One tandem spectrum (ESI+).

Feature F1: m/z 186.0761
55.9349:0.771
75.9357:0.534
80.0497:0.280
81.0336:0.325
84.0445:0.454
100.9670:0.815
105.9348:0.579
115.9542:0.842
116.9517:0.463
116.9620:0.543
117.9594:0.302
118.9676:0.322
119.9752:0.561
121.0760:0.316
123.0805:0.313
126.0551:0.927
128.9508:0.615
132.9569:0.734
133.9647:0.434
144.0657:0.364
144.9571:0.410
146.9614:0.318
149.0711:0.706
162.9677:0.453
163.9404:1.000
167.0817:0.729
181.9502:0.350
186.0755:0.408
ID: Losses from the precursor: C2H2O to 144.0657, C2H4O2 to 126.0551. Composition C8H12NO4+; not identified further. This scan alone may not settle the call. Much of the strong signal is not assigned to this ion. Retention time: 0.2 min.

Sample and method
Acquired on: Q Exactive
Sample: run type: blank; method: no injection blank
Tags: Human milk, Breastmilk
